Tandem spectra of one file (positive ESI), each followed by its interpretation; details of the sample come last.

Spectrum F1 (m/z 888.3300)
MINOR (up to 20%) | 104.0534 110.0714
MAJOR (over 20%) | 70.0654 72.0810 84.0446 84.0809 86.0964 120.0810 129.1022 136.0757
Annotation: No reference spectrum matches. No confident formula. Low-mass fragments fit 136.0757 C8H10NO+, 120.0810 C8H10N+, 110.0714 C5H8N3+, 86.0964 C5H12N+, 84.0809 C5H10N+, 84.0446 C4H6NO+, 72.0810 C4H10N+, 70.0654 C4H8N+. Possible markers: 136.0757 (tyrosine immonium), 120.0810 (phenylalanine immonium), 86.0964 (leucine or isoleucine immonium). RT = 5.4 min

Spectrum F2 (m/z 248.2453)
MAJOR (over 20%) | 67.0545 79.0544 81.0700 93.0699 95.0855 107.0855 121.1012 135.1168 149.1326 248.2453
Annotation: Tentative composition C18H31+. What was isolated is the M+1 isotope of that ion. (p = 0.81). RT = 7.7 min

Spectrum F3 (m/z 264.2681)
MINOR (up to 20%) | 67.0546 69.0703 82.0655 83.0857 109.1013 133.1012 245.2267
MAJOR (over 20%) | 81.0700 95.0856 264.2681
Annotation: Probably FA 18:1 amide, C18H35NO, as [M+H-H2O]+. (p = 0.73). RT = 8.9 min.
Annotated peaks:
- 67.0546 C5H7+
- 69.0703 C5H9+
- 81.0700 C6H9+
- 82.0655 C5H8N+
- 83.0857 C6H11+
- 95.0856 C7H11+
- 109.1013 C8H13+
- 133.1012 C10H13+
- 264.2681 precursor

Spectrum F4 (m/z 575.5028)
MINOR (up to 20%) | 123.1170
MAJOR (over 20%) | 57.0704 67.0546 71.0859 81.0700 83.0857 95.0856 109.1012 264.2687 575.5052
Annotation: The ion is C37H67O4+. Likely class: Glycerolipids. (p = 1.00). RT = 9.1 min.
Annotated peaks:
- 57.0704 C4H9+
- 67.0546 C5H7+
- 71.0859 C5H11+
- 81.0700 C6H9+
- 83.0857 C6H11+
- 95.0856 C7H11+
- 109.1012 C8H13+
- 123.1170 C9H15+
- 575.5052 precursor

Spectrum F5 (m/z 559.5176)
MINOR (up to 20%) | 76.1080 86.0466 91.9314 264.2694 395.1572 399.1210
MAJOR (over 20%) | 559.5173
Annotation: The ion is C34H68N2NaO2+. Another ion of the same compound would help confirm this. RT = 9.2 min

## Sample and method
Sample origin: Mus musculus
Mass spectrometer: Q Exactive
Sample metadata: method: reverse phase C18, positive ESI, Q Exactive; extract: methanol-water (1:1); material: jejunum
Title: ABX 3D Mouse Plates 1-16
